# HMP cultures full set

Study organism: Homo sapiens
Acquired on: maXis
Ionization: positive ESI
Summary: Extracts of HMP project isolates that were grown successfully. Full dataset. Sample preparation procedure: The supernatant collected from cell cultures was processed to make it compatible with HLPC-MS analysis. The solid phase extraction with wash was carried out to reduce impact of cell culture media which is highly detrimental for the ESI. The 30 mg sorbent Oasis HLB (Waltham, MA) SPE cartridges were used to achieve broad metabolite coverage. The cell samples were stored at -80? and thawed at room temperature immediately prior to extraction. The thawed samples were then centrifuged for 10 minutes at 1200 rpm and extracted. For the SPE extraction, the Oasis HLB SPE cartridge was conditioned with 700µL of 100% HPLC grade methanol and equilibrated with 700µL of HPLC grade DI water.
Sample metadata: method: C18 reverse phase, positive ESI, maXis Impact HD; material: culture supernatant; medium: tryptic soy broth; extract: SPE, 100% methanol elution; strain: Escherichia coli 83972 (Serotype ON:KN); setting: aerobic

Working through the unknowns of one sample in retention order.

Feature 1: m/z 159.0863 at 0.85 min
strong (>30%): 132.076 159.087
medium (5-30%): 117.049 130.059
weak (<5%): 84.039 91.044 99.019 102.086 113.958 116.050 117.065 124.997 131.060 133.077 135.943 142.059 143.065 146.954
Losses from the precursor: NH3 to 142.059, HCN to 132.076.

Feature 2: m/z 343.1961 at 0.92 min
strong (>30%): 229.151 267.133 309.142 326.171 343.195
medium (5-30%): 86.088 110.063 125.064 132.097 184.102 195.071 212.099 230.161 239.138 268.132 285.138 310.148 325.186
Tentative composition C15H27N4O5+. A better scan would help confirm this.

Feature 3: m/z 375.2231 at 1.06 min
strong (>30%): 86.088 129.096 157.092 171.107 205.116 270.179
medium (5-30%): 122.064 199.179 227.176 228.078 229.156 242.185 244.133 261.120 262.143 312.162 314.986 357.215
Ion formula C16H31N4O6+; adduct and structure open. A better scan would help confirm this.

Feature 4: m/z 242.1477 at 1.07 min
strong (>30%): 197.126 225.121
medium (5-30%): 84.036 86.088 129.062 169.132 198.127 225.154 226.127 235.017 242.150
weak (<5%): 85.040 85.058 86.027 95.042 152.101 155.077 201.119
C11H20N3O3+; most likely C11H19N3O3 as [M+H]+. No structure assigned. Some main peaks are unassigned, so the spectrum may be mixed.

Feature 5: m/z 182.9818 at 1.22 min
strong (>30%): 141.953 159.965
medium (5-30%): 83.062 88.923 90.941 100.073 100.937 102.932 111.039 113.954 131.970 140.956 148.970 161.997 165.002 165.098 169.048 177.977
Reads as inorganic or metal-containing ion.

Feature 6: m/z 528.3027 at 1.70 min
strong (>30%): 183.145 211.139 [C6H19N4O4+] 217.114 312.190 [C15H26N3O4+] 318.161 [C8H24N5O8+] 528.297 [C24H42N5O8+ precursor]
medium (5-30%): 155.083 156.133 166.060 [C7H8N3O2+] 181.093 [C4H13N4O4+] 217.072 [C10H9N4O2+] 218.114 244.921 270.060 283.151 [C10H23N2O7+] 313.194 319.179 [C21H23N2O+] 510.298
Tentative composition C24H42N5O8+. A better scan would help confirm this.

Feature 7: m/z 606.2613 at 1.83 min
strong (>30%): 203.102 [C8H15N2O4+] 217.075 [C15H9N2+] 231.095 [C7H13N5O4+•] 245.071 346.123 [C13H20N3O8+] 376.167 457.154 [C18H25N4O10+] 475.166 588.254 606.259 [C24H40N5O13+ precursor]
medium (5-30%): 88.032 [C7H4+•] 132.095 140.061 [C11H8+•] 141.065 [C6H9N2O2+] 148.057 158.079 261.143 377.168
C24H40N5O13+; most likely C24H39N5O13 as [M+H]+. No structure assigned. A better scan would help confirm this.

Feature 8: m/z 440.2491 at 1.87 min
strong (>30%): 212.099 229.153
medium (5-30%): 115.043 118.915 130.093 165.062 167.076 181.129 [C5H17N4O3+] 200.051 213.120 241.948 277.018 287.038 327.187 343.093 343.208 414.687 440.254
C20H34N5O6+; most likely C20H33N5O6 as [M+H]+. No structure assigned. A better scan would help confirm this.

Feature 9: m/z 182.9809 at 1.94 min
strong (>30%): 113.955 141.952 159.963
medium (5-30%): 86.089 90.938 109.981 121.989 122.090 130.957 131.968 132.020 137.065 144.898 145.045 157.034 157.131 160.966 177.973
Reads as inorganic or metal-containing ion. A better scan would help confirm this.

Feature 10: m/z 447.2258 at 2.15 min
strong (>30%): 86.088 104.045 183.146 316.186 [C14H26N3O5+] 447.227 [C19H35N4O6S+ precursor]
medium (5-30%): 84.036 84.070 102.049 129.094 184.143 [C9H18N3O+] 201.099 [C7H13N4O3+] 209.122 211.141 [C6H19N4O4+] 219.131 229.096 317.194 [C16H29O6+] 342.181 396.208
Tentative composition C19H35N4O6S+.

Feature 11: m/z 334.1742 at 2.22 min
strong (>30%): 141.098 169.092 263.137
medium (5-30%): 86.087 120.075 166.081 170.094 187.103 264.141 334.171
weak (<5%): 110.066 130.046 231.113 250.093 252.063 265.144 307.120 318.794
Ion formula C17H24N3O4+; adduct and structure open. A better scan would help confirm this.

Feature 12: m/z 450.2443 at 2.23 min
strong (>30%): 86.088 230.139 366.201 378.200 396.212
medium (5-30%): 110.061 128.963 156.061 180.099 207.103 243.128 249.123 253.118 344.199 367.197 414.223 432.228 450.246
Losses from the precursor: 2 H2O to 414.223, 3 H2O to 396.212.

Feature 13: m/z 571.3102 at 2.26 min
strong (>30%): 230.111 [C7H14N6O3+•]
medium (5-30%): 120.074 197.125 [C5H17N4O4+] 203.104 [C9H11N6+] 213.121 215.135 217.075 [C15H9N2+] 217.131 226.119 [C10H16N3O3+] 234.104 243.130 [C6H19N4O6+] 244.129 [C10H18N3O4+] 245.126 329.180 331.159 [C13H23N4O6+] 342.196 [C11H28N5O7+] 428.211 [C18H30N5O7+] 571.316
C25H43N6O9+; most likely C25H42N6O9 as [M+H]+. No structure assigned. A better scan would help confirm this.

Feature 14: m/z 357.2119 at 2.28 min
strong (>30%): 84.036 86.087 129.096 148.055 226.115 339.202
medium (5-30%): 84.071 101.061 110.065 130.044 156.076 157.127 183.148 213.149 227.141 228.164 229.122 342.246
Ion formula C16H29N4O5+; adduct and structure open. A better scan would help confirm this. Some main peaks are unassigned, so the spectrum may be mixed.

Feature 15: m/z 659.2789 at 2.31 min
strong (>30%): 159.086 203.100 229.116 659.276 [C29H39N8O10+ precursor]
medium (5-30%): 86.086 136.069 147.072 169.070 [C5H13O6+] 170.057 [C6H8N3O3+] 195.071 [C4H11N4O5+] 201.120 294.121 300.153 339.145 398.177 448.182 513.209 545.237
Tentatively NC(=O)CCC(NC(=O)C(CC(=O)O)NC(=O)C(Cc1c[nH]c2ccccc12)NC(=O)C1CCCN1C(=O)C(N)CC(N)=O)C(=O)O or a related isomer (C29H38N8O10, [M+H]+). Class: Polypeptides. A better scan would help confirm this.
Possible structures for C29H38N8O10 [M+H]+ (probability): NC(=O)CCC(NC(=O)C(CC(=O)O)NC(=O)C(Cc1c[nH]c2ccccc12)NC(=O)C1CCCN1C(=O)C(N)CC(N)=O)C(=O)O (0.65); not listed (0.35)

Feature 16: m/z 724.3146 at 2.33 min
strong (>30%): 120.074 217.079 [C6H11N5O4+•] 437.202 724.315 [C31H46N7O13+ precursor]
medium (5-30%): 157.092 167.077 171.072 185.089 189.083 207.110 235.104 253.117 [C12H17N2O4+] 288.116 438.208 472.203 508.238 601.261 619.273 [C28H39N6O10+]
C31H46N7O13+; most likely C31H45N7O13 as [M+H]+. No structure assigned. Class: Polypeptides.
Possible structures for C31H45N7O13 [M+H]+ (probability): CC(NC(=O)C(CCC(=O)O)NC(=O)C(N)CO)C(=O)N1CCCC1C(=O)NC(CO)C(=O)NC(Cc1ccccc1)C(=O)NC(CO)C(=O)O (in silico) (0.16); CC(NC(=O)C(CO)NC(=O)C(N)CCC(=O)O)C(=O)N1CCCC1C(=O)NC(CO)C(=O)NC(Cc1ccccc1)C(=O)NC(CO)C(=O)O (in silico) (0.04); not listed (0.80)

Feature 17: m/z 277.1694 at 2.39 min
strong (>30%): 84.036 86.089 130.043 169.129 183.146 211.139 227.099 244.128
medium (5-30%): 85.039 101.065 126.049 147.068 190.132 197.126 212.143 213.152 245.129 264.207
Tentative composition C19H21N2+. A better scan would help confirm this. Some main peaks are unassigned, so the spectrum may be mixed.

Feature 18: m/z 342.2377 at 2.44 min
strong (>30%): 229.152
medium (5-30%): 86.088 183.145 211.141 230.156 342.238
Ion formula C17H32N3O4+; adduct and structure open. A better scan would help confirm this. Some main peaks are unassigned, so the spectrum may be mixed.

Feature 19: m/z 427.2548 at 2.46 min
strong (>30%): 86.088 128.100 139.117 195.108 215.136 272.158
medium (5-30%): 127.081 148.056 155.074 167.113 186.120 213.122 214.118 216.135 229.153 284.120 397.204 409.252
Ion formula C20H35N4O6+; adduct and structure open. A better scan would help confirm this. Some main peaks are unassigned, so the spectrum may be mixed.

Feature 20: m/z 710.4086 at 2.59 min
strong (>30%): 215.136 710.409 [C33H56N7O10+ precursor]
medium (5-30%): 86.088 155.077 169.128 181.091 199.103 [C4H15N4O5+] 209.089 227.101 272.155 [C7H22N5O6+] 280.162 308.160 326.164 385.244 439.255 478.265 496.272 692.403
Tentatively CC(C)CC(NC(=O)C(NC(=O)C1CCCN1C(=O)C(N)CCC(=O)O)C(C)C)C(=O)NCC(=O)N1CCCC1C(=O)NC(C(=O)O)C(C)C or a related isomer (C33H55N7O10, [M+H]+). Class: Polypeptides.
Possible structures for C33H55N7O10 [M+H]+ (probability): CC(C)CC(NC(=O)C(NC(=O)C1CCCN1C(=O)C(N)CCC(=O)O)C(C)C)C(=O)NCC(=O)N1CCCC1C(=O)NC(C(=O)O)C(C)C (0.63); not listed (0.37)

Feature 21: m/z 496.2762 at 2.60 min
strong (>30%): 120.074 183.146 266.110 351.199 379.197 [C18H27N4O5+]
medium (5-30%): 86.088 102.049 155.079 [C5H9N5O+•] 183.075 [C8H11N2O3+] 215.118 [C13H15N2O+] 215.135 229.153 [C11H21N2O3+] 245.112 [C10H17N2O5+] 267.114 326.209 328.220 352.209 356.159
C23H38N5O7+; most likely C23H37N5O7 as [M+H]+. No structure assigned. Class: Polypeptides. A better scan would help confirm this.
Possible structures for C23H37N5O7 [M+H]+ (probability): CCC(C)C(NC(=O)C1CCCN1C(=O)CNC(=O)C1CCC(=O)N1)C(=O)NC(C(=O)O)C(C)C (in silico) (0.13); CC(C)CC(NC(=O)C1CCCN1C(=O)CNC(=O)C1CCC(=O)N1)C(=O)NC(C(=O)O)C(C)C (in silico) (0.03); not listed (0.84)

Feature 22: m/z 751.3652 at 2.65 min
strong (>30%): 751.367 [C38H51N6O10+ precursor]
medium (5-30%): 86.088 120.076 [C3H10N3O2+] 136.068 169.130 183.106 197.124 [C5H17N4O4+] 199.103 [C4H15N4O5+] 217.128 [C8H17N4O3+] 227.098 [C5H15N4O6+] 233.126 261.120 263.136 344.181 [C15H26N3O6+] 489.236 588.303 747.339 748.345
C38H51N6O10+; most likely C38H50N6O10 as [M+H]+. No structure assigned. A better scan would help confirm this.
Possible structures for C38H50N6O10 [M+H]+ (probability): CC(C)C(NC(=O)C(N)Cc1ccc(O)cc1)C(=O)N1CCCC1C(=O)NC(CCC(=O)O)C(=O)N1CCCC1C(=O)NC(Cc1ccccc1)C(=O)O (0.10); CC(C)C(NC(=O)C1CCCN1C(=O)C(N)Cc1ccc(O)cc1)C(=O)NC(CCC(=O)O)C(=O)N1CCCC1C(=O)NC(Cc1ccccc1)C(=O)O (0.09); not listed (0.81)

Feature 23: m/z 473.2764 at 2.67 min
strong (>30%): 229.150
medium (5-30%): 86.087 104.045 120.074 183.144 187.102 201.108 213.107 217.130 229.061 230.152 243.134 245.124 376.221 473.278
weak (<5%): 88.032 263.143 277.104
Ion formula C25H37N4O5+; adduct and structure open. A better scan would help confirm this. Some main peaks are unassigned, so the spectrum may be mixed.

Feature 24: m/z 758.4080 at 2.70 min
strong (>30%): 199.105 [C7H13N5O2+•] 344.180 345.182 588.300 758.408 [C37H56N7O10+ precursor]
medium (5-30%): 86.086 120.069 [C7H8N2+•] 143.115 217.130 227.100 230.109 245.126 247.119 284.122 440.249 589.306 755.393 756.402
C37H56N7O10+; most likely C37H55N7O10 as [M+H]+. No structure assigned. Class: Carboxylic acids and derivatives. A better scan would help confirm this.
Possible structures for C37H55N7O10 [M+H]+ (probability): CC(NC(=O)C(N)C(C)C)C(=O)N1CCCC1C(=O)NC(Cc1ccccc1)C(=O)N1CCCC1C(=O)NC(CCC(=O)O)C(=O)NC(C(=O)O)C(C)C (in silico) (0.18); not listed (0.82)

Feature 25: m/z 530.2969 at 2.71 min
strong (>30%): 127.080 229.153
medium (5-30%): 86.085 120.076 [C3H10N3O2+] 138.087 [C3H12N3O3+] 155.074 156.080 174.107 186.118 215.136 227.170 230.154 244.128 [C10H18N3O4+] 270.099 284.121 302.150 [C16H20N3O3+] 376.226 [C25H30NO2+] 530.299 [C27H40N5O6+ precursor]
C27H40N5O6+; most likely C27H39N5O6 as [M+H]+. No structure assigned. Class: Polypeptides. A better scan would help confirm this.
Possible structures for C27H39N5O6 [M+H]+ (probability): CCC(C)C(NC(=O)C1CCCN1C(=O)C(Cc1ccccc1)NC(=O)C1CCCN1C(=O)CN)C(=O)O (0.44); CC(C)CC(NC(=O)C1CCCN1C(=O)C(Cc1ccccc1)NC(=O)C1CCCN1C(=O)CN)C(=O)O (0.19); not listed (0.37)
